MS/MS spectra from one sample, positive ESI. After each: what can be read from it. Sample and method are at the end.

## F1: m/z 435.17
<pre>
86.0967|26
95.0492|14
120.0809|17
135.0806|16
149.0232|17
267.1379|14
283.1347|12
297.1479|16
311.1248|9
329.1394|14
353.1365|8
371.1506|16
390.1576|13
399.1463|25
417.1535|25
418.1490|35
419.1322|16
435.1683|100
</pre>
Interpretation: By mass alone: 135.0806 C9H11O+, 120.0809 C8H10N+, 95.0492 C6H7O+, 86.0967 C5H12N+. Formula: undetermined. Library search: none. RT 260 s.

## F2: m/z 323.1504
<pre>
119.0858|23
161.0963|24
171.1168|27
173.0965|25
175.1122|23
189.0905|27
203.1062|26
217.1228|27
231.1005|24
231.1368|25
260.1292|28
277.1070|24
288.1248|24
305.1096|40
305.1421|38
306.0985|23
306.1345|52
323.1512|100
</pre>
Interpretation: Likely calcium adduct ion: CaC14H28O4Na+. Confidence 0.52. RT 260 s.

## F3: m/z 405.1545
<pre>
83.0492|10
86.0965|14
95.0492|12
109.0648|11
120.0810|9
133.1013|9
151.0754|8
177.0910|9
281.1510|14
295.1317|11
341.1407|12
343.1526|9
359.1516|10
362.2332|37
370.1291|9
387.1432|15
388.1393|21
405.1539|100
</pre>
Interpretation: By mass alone: 133.1013 C10H13+, 120.0810 C8H10N+, 109.0648 C7H9O+, 95.0492 C6H7O+, 86.0965 C5H12N+, 83.0492 C5H7O+. Formula: undetermined. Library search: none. RT 261 s.

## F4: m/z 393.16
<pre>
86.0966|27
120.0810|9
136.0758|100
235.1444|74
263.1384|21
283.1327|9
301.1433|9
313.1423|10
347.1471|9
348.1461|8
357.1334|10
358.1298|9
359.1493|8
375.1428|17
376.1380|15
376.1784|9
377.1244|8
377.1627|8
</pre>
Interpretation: By mass alone: 136.0758 C8H10NO+, 120.0810 C8H10N+, 86.0966 C5H12N+. Formula: undetermined. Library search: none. RT 261 s.

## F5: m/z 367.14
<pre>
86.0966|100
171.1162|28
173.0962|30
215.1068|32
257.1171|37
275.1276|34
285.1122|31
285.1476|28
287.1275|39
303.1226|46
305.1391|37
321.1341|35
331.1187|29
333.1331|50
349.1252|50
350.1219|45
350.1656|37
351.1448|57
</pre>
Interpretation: Likely metal adduct ion. Confidence 0.66. RT 261 s.

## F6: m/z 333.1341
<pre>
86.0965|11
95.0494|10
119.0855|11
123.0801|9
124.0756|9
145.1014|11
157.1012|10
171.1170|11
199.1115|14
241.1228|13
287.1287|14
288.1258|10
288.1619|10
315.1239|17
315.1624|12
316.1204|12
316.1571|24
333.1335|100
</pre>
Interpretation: By mass alone: 171.1170 C13H15+, 157.1012 C12H13+, 145.1014 C11H13+, 124.0756 C7H10NO+, 119.0855 C9H11+, 95.0494 C6H7O+, 86.0965 C5H12N+. Formula: undetermined. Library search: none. RT 262 s.

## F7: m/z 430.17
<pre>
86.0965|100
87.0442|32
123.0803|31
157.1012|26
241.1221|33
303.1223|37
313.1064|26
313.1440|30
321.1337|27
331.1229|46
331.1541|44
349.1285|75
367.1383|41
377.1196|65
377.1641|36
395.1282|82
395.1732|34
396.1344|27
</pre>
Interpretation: By mass alone: 157.1012 C12H13+, 123.0803 C8H11O+, 87.0442 C4H7O2+, 86.0965 C5H12N+. Formula: undetermined. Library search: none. RT 262 s.

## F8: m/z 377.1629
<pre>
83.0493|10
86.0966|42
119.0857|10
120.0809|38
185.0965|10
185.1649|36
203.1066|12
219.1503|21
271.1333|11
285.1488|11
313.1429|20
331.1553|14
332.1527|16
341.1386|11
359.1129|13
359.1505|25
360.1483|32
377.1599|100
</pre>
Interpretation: By mass alone: 120.0809 C8H10N+, 119.0857 C9H11+, 86.0966 C5H12N+, 83.0493 C5H7O+. Formula: undetermined. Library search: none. RT 262 s.

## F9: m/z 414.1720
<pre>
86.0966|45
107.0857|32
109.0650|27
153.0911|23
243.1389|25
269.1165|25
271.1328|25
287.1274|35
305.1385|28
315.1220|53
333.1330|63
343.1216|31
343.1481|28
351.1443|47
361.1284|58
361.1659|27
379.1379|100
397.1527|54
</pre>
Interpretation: Likely metal adduct ion. Confidence 0.61. RT 263 s.

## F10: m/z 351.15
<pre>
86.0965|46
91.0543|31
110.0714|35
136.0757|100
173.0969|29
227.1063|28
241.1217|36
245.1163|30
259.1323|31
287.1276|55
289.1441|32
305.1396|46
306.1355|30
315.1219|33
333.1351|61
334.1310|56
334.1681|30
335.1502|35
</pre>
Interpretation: By mass alone: 136.0757 C8H10NO+, 110.0714 C5H8N3+, 91.0543 C7H7+, 86.0965 C5H12N+. Formula: undetermined. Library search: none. RT 264 s.

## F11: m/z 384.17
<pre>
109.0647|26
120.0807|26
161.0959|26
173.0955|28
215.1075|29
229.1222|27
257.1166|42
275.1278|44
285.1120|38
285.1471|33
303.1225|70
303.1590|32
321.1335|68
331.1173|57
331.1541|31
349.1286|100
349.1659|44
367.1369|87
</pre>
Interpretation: Likely calcium adduct ion: CaC18H29N2O3Na+. Confidence 0.63. RT 264 s.

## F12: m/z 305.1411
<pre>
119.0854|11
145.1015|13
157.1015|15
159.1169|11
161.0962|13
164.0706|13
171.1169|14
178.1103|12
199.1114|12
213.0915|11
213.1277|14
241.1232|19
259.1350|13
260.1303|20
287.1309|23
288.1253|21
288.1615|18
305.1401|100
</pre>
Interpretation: By mass alone: 171.1169 C13H15+, 159.1169 C12H15+, 157.1015 C12H13+, 145.1015 C11H13+, 119.0854 C9H11+. Formula: undetermined. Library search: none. RT 265 s.

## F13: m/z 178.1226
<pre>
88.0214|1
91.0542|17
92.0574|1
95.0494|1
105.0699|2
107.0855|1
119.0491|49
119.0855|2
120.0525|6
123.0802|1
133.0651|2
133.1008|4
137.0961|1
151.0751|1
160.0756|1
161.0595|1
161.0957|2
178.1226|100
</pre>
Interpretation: By mass alone: 133.1008 C10H13+, 105.0699 C8H9+, 91.0542 C7H7+. Formula: undetermined. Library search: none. RT 265 s.

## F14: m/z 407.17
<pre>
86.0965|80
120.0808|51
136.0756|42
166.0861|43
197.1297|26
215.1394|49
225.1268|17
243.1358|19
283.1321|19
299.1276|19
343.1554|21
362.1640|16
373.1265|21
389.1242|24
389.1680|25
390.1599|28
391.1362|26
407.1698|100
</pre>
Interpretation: By mass alone: 136.0756 C8H10NO+, 120.0808 C8H10N+, 86.0965 C5H12N+. Formula: undetermined. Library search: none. RT 266 s.

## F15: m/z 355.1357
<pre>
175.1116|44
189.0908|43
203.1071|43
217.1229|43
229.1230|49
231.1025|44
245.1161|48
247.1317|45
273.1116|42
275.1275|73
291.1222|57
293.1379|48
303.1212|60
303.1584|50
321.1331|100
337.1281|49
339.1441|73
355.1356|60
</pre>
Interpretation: Likely calcium adduct ion: CaC15H27N2O3S+. Confidence 0.59. RT 267 s.

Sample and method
Source given for the study: environmental samples
Instrument: Q Exactive
Preparation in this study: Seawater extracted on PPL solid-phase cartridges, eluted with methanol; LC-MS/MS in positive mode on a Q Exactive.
Extract: PPL solid-phase extraction
Material: seawater dissolved organic matter
Method: positive mode
Data set: Marine DOM Hawaii K-Bay Survey
